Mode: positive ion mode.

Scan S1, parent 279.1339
(84.0447, 12.6) C4H6NO+, (84.0812, 100.0) C5H10N+, (85.0400, 12.2) C3H5N2O+, (86.0603, 16.7) C4H8NO+, (86.0989, 36.3), (94.0674, 12.0), (107.0508, 22.6), (110.0724, 22.6), (112.0896, 11.8), (120.0814, 40.0) C8H10N+, (121.0780, 10.9), (129.1020, 21.2) C6H13N2O+, (130.0862, 19.9) C6H12NO2+, (136.0625, 66.1) C7H8N2O+•, (143.0794, 11.8), (143.1174, 68.6) C7H15N2O+, (144.1268, 14.2), (158.0273, 21.7), (160.0882, 10.9) C11H12O+•, (232.1237, 15.6), (233.1322, 23.0), (272.1735, 13.5)
Annotation: Likely tyrosyl-proline, NC(Cc1ccc(O)cc1)C(=O)N1CCCC1C(=O)O or a close isomer (C14H18N2O4, [M+H]+). Class: Carboxylic acids and derivatives. A better scan would help confirm this. (p = 0.86). Retention 1.1 min.
Candidates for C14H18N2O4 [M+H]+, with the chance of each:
  tyrosyl-proline, NC(Cc1ccc(O)cc1)C(=O)N1CCCC1C(=O)O (0.86)
  something else (0.14)

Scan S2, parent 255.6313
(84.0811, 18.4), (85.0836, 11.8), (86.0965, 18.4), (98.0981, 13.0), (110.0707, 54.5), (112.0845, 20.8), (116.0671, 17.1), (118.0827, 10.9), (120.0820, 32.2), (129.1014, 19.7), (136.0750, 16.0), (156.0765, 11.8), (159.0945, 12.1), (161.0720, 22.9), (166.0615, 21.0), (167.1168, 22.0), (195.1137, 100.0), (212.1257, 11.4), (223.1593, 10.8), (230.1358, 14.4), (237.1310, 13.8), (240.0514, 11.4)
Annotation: Not annotated. Retention 1.1 min.

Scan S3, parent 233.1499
(83.0871, 5.1), (84.0452, 12.1) C4H6NO+, (84.0819, 15.1), (86.0963, 100.0) C5H12N+, (87.1009, 9.9), (98.9888, 6.7), (101.0695, 12.9), (110.0695, 7.8), (112.0218, 5.4), (120.0796, 8.1), (121.0884, 6.3), (129.1003, 11.2), (132.1042, 23.3), (137.1106, 6.3), (142.1207, 5.1), (144.1204, 7.1), (149.0825, 5.6), (155.0150, 6.1), (173.0709, 4.9), (175.9683, 5.4), (197.0792, 6.6), (221.0981, 5.1)
Annotation: Ion C10H21N2O4+, likely [M+H]+ of C10H20N2O4; structure open. Class: Carboxylic acids and derivatives. (p = 0.84). Retention 1.1 min.

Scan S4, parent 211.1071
(78.0465, 4.2), (81.0440, 4.3) C4H5N2+, (84.0822, 12.6), (84.9587, 10.1), (85.0477, 4.6), (86.0622, 14.3), (98.0598, 56.1) C5H8NO+, (99.0030, 6.2), (99.0645, 8.2), (103.0526, 5.6), (107.0823, 4.6) C3H11N2O2+, (114.0553, 26.9) C5H8NO2+, (114.0927, 4.6), (115.0622, 4.9), (120.0824, 18.3), (121.0876, 8.8), (139.1193, 4.0), (154.0741, 6.5) C7H10N2O2+•, (165.1040, 3.9), (184.1058, 4.4), (201.0103, 4.2), (211.1069, 100.0) precursor
Annotation: Tentative composition C10H15N2O3+. (p = 0.59). Retention 1.1 min.

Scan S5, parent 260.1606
(75.0548, 6.8) C2H7N2O+, (84.0438, 6.2) C4H6NO+, (84.0827, 12.1), (86.0967, 100.0) C5H12N+, (90.0535, 4.2), (102.0547, 3.8), (110.0720, 3.5), (112.0239, 2.9), (120.0832, 3.9), (129.0684, 6.7), (129.1010, 6.8), (132.1045, 3.9), (143.1179, 44.1) C7H15N2O+, (144.1010, 3.0), (144.1222, 4.2), (147.0748, 3.5), (171.0753, 3.3), (175.1214, 4.2), (197.1254, 5.0), (198.1295, 3.1), (242.1526, 3.3), (244.1670, 4.1)
Annotation: Ion C11H22N3O4+, likely [M+H]+ of C11H21N3O4; structure open. Class: Carboxylic acids and derivatives. A better scan would help confirm this. (p = 0.92). Retention 1.2 min.

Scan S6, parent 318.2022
(84.0440, 15.3) C4H6NO+, (84.0807, 10.5) C5H10N+, (86.0964, 100.0) C5H12N+, (87.0547, 7.1) C3H7N2O+, (87.0987, 8.4), (102.0555, 10.6) C4H8NO2+, (110.0770, 8.1), (116.0717, 8.3), (128.1088, 15.4), (129.1023, 12.0) C6H13N2O+, (143.1187, 31.0) C7H15N2O+, (145.0596, 7.6), (148.0598, 9.3) C5H10NO4+, (171.1123, 13.6) C8H15N2O2+, (173.1288, 76.9) C8H17N2O2+, (185.1639, 22.9) C10H21N2O+, (195.1076, 6.6), (199.1081, 6.7) C9H15N2O3+, (215.1399, 58.1) C10H19N2O3+, (216.1445, 7.9), (219.1340, 8.7) C9H19N2O4+, (302.1708, 9.2) C13H24N3O5+
Annotation: Ion C14H28N3O5+, likely [M+H]+ of C14H27N3O5; structure open. (p = 0.84). Retention 1.2 min.
Candidates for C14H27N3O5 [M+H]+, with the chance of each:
  Val-Leu-Ser, CC(C)CC(NC(=O)C(N)C(C)C)C(=O)NC(CO)C(=O)O (0.07)
  Leu-Ser-Val, CC(C)CC(N)C(=O)NC(CO)C(=O)NC(C(=O)O)C(C)C (0.04)
  Ser-Leu-Val, CC(C)CC(NC(=O)C(N)CO)C(=O)NC(C(=O)O)C(C)C (0.04)
  Val-Ile-Ser, CCC(C)C(NC(=O)C(N)C(C)C)C(=O)NC(CO)C(=O)O (0.03)
  something else (0.82)

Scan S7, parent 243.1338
(84.0442, 11.1) C4H6NO+, (84.0811, 56.1) C5H10N+, (86.0979, 34.9), (110.0243, 58.4) C5H4NO2+, (110.0708, 22.6), (111.0876, 11.5), (112.0891, 18.6), (113.1076, 59.6) C6H13N2+, (124.0322, 10.5), (127.0502, 100.0) C5H7N2O2+, (129.0677, 12.9), (129.1003, 22.0), (130.1040, 19.4), (141.1033, 68.1), (151.1244, 19.8), (180.0456, 10.5), (180.1165, 11.1), (181.0979, 49.1) C9H13N2O2+, (197.1290, 41.2) C10H17N2O2+, (197.1629, 15.1), (212.0932, 25.5), (225.1604, 57.0)
Annotation: Ion C11H19N2O4+, likely [M+H]+ of C11H18N2O4; structure open. (p = 0.83). Retention 1.2 min.

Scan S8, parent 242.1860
(82.0658, 8.0) C5H8N+, (84.0454, 18.8), (84.0808, 100.0) C5H10N+, (85.0386, 21.6), (86.0958, 43.3) C5H12N+, (95.0600, 9.5) C5H7N2+, (110.0720, 15.4) C5H8N3+, (113.0337, 10.1) C4H5N2O2+, (113.1070, 26.4) C6H13N2+, (114.0420, 8.3), (120.0788, 16.2), (124.0786, 8.2), (127.0514, 20.9), (129.1019, 33.0) C6H13N2O+, (132.0679, 8.0), (141.1019, 76.0) C7H13N2O+, (152.1438, 9.8) C10H18N+, (170.1051, 14.4), (197.1299, 10.4), (197.1631, 28.5), (225.1578, 58.9), (240.1049, 7.7)
Annotation: Tentative composition C12H24N3O2+. Class: Carboxylic acids and derivatives. (p = 0.83). Retention 1.2 min.
Candidates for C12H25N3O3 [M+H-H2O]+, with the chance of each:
  H-Lys-Leu-OH, CC(C)CC(NC(=O)C(N)CCCCN)C(=O)O (0.30)
  something else (0.70)

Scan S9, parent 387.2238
(84.0432, 15.7), (86.0967, 20.7) C5H12N+, (101.0709, 12.7) C4H9N2O+, (102.0558, 5.7) C4H8NO2+, (128.1076, 10.4) C7H14NO+, (129.1006, 5.2), (130.0885, 6.8), (143.0816, 6.3) C6H11N2O2+, (143.1221, 6.0), (147.0759, 5.7) C5H11N2O3+, (148.0599, 5.9) C5H10NO4+, (169.1307, 6.1), (170.1177, 8.8) C9H16NO2+, (173.1283, 61.1) C8H17N2O2+, (177.1099, 5.3), (187.1074, 100.0) C8H15N2O3+, (188.1088, 16.8), (197.1269, 6.9), (198.1307, 8.8), (215.1396, 21.7) C10H19N2O3+, (249.1232, 5.3), (297.0802, 5.0)
Annotation: Tentative composition C17H31N4O6+. (p = 0.67). Retention 1.3 min.

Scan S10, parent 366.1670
(86.0956, 20.6) C5H12N+, (102.0608, 14.1), (110.0693, 30.9), (112.0864, 17.4), (136.0757, 80.9) C8H10NO+, (137.0759, 12.0), (147.0447, 14.2) C9H7O2+, (148.0523, 11.0) C9H8O2+•, (159.0774, 15.7) C9H12NaO+, (166.0578, 19.7), (170.0831, 11.2), (178.1347, 16.7) C12H18O+•, (188.0891, 26.1) C6H15NNaO4+, (203.1035, 100.0) C11H16NaO2+, (203.1375, 15.8), (223.1581, 10.0), (235.1443, 12.5), (244.1659, 10.3), (267.0700, 12.5), (269.1089, 11.9), (281.1499, 60.3) C17H22NaO2+, (329.1698, 18.3)
Annotation: Tentatively Cilomilast, COc1ccc(C2(C#N)CCC(C(=O)O)CC2)cc1OC1CCCC1 (C20H25NO4, [M+Na]+). (p = 0.58). Retention 1.3 min.
Candidates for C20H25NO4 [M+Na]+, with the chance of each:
  Cilomilast, COc1ccc(C2(C#N)CCC(C(=O)O)CC2)cc1OC1CCCC1 (0.58)
  something else (0.42)

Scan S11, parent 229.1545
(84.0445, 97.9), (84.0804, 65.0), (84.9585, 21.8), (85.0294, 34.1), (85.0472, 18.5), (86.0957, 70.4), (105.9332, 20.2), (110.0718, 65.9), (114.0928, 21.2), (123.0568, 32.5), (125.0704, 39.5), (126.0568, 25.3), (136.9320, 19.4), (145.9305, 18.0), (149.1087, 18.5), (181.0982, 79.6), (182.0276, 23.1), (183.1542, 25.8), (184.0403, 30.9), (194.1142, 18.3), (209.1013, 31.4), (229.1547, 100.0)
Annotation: Tentative composition C11H21N2O3+. Retention 1.3 min.

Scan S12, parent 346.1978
(84.0446, 18.6) C4H6NO+, (86.0965, 54.4) C5H12N+, (102.0557, 30.4) C4H8NO2+, (110.0720, 5.2) C5H8N3+, (115.0885, 5.6), (116.0701, 100.0) C5H10NO2+, (117.0709, 6.5), (129.1018, 9.9) C6H13N2O+, (136.0631, 5.1), (155.0840, 5.6), (156.1058, 5.3), (173.1288, 7.1) C8H17N2O2+, (183.1127, 4.7) C9H15N2O2+, (185.1648, 19.1) C10H21N2O+, (198.1266, 5.5) C14H16N+, (201.1244, 52.5) C9H17N2O3+, (202.1260, 14.6), (209.0904, 10.7), (221.1261, 4.6), (227.1020, 58.5) C10H15N2O4+, (228.1072, 5.3), (229.1185, 5.1) C10H17N2O4+
Annotation: Ion C15H28N3O6+, likely [M+H]+ of C15H27N3O6; structure open. (p = 0.89). Retention 1.3 min.

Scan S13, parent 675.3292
(199.1054, 8.6), (224.1113, 9.1), (231.0689, 7.7), (241.1320, 15.6), (259.0910, 4.8), (268.1174, 4.6) C13H18NO5+, (269.1249, 12.3), (286.1523, 7.7), (323.1603, 4.8), (329.1645, 4.5) C22H21N2O+, (382.2110, 5.4) C19H30N2O6+•, (446.2329, 4.5) C16H36N3O11+, (483.2570, 5.2), (502.5900, 4.3), (515.1971, 5.7) C21H31N4O11+, (528.2729, 8.6), (542.1200, 4.6), (546.2932, 9.0), (627.7271, 4.6), (658.2958, 4.7), (659.2923, 6.0), (675.3275, 100.0) precursor
Annotation: Ion C27H47N8O12+, likely [M+H]+ of C27H46N8O12; structure open. A better scan would help confirm this. (p = 0.80). Retention 1.3 min.
Candidates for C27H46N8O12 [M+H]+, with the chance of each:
  CC(C)CC(NC(=O)C(CCC(=O)O)NC(=O)C(N)CCCN=C(N)N)C(=O)NC(CCC(=O)O)C(=O)NC(CCC(=O)O)C(=O)O (0.12)
  CCC(C)C(NC(=O)C(CCC(=O)O)NC(=O)C(N)CCCNC(=N)N)C(=O)NC(CCC(=O)O)C(=O)NC(CCC(=O)O)C(=O)O (in silico) (0.03)
  something else (0.85)

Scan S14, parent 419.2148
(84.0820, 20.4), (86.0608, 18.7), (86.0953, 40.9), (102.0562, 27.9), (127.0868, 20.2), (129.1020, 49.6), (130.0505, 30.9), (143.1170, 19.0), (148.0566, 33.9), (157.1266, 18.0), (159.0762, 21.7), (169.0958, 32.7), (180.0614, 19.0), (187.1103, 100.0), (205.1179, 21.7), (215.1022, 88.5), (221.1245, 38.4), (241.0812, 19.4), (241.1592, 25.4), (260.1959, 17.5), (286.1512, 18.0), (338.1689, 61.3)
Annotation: Small ions: 159.0762 C6H11N2O3+, 130.0505 C5H8NO3+, 127.0868 C6H11N2O+, 86.0608 C4H8NO+. Retention 1.3 min.

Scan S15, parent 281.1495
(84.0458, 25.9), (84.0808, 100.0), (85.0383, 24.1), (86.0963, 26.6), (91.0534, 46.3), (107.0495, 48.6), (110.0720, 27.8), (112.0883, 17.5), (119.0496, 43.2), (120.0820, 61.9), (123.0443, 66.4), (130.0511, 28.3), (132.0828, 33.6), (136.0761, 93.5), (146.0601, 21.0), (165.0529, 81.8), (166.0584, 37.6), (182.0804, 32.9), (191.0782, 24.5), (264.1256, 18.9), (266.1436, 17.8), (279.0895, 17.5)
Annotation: Ion C14H21N2O4+, likely [M+H]+ of C14H20N2O4; structure open. Retention 1.3 min.

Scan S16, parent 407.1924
(84.0821, 40.1), (86.0967, 53.3) C5H12N+, (96.0426, 25.6), (129.1034, 31.0), (130.0506, 42.4) C5H8NO3+, (130.0848, 31.5), (136.0780, 83.5), (144.0680, 31.2) C9H8N2+•, (147.0757, 76.9) C5H11N2O3+, (166.0862, 26.9) C9H12NO2+, (173.1266, 23.6), (213.1263, 36.0), (223.1473, 24.4) C17H19+, (226.1636, 26.7), (227.1047, 28.4) C13H13N3O+•, (244.1290, 100.0) C10H18N3O4+, (245.1366, 33.0), (276.0883, 21.6) C17H12N2O2+•, (277.1206, 23.9) C17H15N3O+•, (279.1341, 26.7) C14H19N2O4+, (320.2002, 38.3), (324.1514, 26.4)
Annotation: Ion C19H27N4O6+, likely [M+H]+ of C19H26N4O6; structure open. A better scan would help confirm this. (p = 0.71). Retention 1.3 min.
Candidates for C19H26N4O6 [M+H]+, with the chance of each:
  Tyr-Pro-Gln, NC(=O)CCC(NC(=O)C1CCCN1C(=O)C(N)Cc1ccc(O)cc1)C(=O)O (0.20)
  CC(NC(=O)C1CCCN1C(=O)C(N)Cc1ccc(O)cc1)C(=O)NCC(=O)O (in silico) (0.03)
  something else (0.77)

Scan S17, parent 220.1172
(84.0779, 11.1), (86.0610, 10.5) C4H8NO+, (90.0542, 11.4) C3H8NO2+, (98.0232, 13.4) C4H4NO2+, (100.0941, 9.1), (103.0549, 31.2) C8H7+, (110.0714, 23.8), (114.0337, 10.2), (115.0902, 15.0), (119.9833, 10.5), (120.0801, 100.0) C8H10N+, (124.0731, 15.5), (126.0586, 9.3), (130.0641, 12.1), (130.9990, 10.5), (142.0859, 13.7) C7H12NO2+, (158.0606, 21.1), (158.0952, 13.7), (175.0831, 12.5), (178.0538, 9.5), (183.1512, 8.9), (184.0971, 9.6) C9H14NO3+
Annotation: [M+H]+ of C9H17NO5, probably pantothenic acid, CC(C)(CO)C(O)C(=O)NCCC(=O)O. A better scan would help confirm this. (p = 0.81). Retention 1.3 min.
Candidates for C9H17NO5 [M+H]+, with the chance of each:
  pantothenic acid, CC(C)(CO)C(O)C(=O)NCCC(=O)O (0.81)
  something else (0.19)

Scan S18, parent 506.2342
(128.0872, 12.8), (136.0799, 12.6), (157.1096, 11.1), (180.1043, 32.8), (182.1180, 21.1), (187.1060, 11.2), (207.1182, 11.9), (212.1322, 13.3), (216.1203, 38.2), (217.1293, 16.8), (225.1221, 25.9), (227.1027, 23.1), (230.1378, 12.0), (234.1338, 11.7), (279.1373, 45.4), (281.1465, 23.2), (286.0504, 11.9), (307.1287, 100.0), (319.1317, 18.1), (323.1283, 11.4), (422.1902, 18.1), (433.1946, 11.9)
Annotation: Tentative composition C21H36N3O11+. A better scan would help confirm this. Retention 1.3 min.

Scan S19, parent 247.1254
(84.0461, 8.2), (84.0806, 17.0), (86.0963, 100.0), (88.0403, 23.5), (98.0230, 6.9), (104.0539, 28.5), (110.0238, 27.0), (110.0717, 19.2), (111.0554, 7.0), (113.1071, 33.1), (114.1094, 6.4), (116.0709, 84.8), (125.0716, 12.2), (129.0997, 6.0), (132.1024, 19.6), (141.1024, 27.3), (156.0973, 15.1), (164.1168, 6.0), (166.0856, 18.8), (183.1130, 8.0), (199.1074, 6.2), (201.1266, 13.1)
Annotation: Small ions: 132.1024 C6H14NO2+, 86.0963 C5H12N+, 84.0806 C5H10N+. Retention 1.4 min.

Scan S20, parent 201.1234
(81.0574, 9.0), (85.9667, 9.2), (86.0961, 100.0) C5H12N+, (91.0545, 11.1) C7H7+, (96.0819, 11.8), (98.0988, 15.0), (102.0191, 10.4) C3H4NO3+, (106.9926, 10.2), (107.0755, 10.9), (113.9637, 9.5), (114.0240, 9.2), (114.0417, 12.2), (116.9301, 13.6), (128.1048, 12.2), (130.0672, 9.7), (132.1018, 14.3) C6H14NO2+, (140.9614, 9.5), (141.0665, 11.3) C6H9N2O2+, (144.0358, 11.1), (144.0534, 11.5), (153.1054, 9.5), (159.0920, 12.7)
Annotation: Tentative composition C9H17N2O3+. Class: Carboxylic acids and derivatives. (p = 0.69). Retention 1.4 min.

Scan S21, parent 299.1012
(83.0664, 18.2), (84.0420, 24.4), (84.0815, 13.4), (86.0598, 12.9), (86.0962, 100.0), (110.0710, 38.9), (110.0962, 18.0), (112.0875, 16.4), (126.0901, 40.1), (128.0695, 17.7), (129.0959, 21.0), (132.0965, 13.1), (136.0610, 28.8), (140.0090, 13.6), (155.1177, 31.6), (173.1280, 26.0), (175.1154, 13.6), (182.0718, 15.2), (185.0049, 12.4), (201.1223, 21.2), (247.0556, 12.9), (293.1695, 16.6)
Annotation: Tentative composition C11H20KN2O5+. This ion alone may not settle the call. Retention 1.4 min.

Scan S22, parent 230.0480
(83.0137, 13.5) C4H3O2+, (84.0452, 29.7) C4H6NO+, (85.0283, 81.0) C4H5O2+, (86.0967, 19.5), (86.9898, 40.0) C3H3OS+, (100.0207, 64.3) C4H6NS+, (110.0704, 20.6), (115.0189, 31.8), (118.9426, 16.2), (122.0623, 22.5), (123.0255, 12.3) C7H7S+, (124.0799, 13.9), (125.0478, 15.0) C6H7NO2+•, (126.0548, 92.4) C6H8NO2+, (128.9510, 21.2), (140.0695, 37.3), (141.1009, 13.6), (156.0489, 15.2), (181.0992, 13.2), (184.0421, 100.0) C8H10NO2S+, (202.0560, 19.1), (230.0505, 16.2) precursor
Annotation: Ion C9H12NO4S+, likely [M+H]+ of C9H11NO4S; structure open. Class: Carboxylic acids and derivatives. (p = 0.70). Retention 1.4 min.

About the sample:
Species: Prevotella denticola
Acquired on: maXis
Time: 72 h anaerobic incubation
Extract: methanol
Strain: Prevotella denticola DNF00960
Medium: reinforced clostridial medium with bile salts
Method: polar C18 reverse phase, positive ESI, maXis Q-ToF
Material: bacterial culture
Data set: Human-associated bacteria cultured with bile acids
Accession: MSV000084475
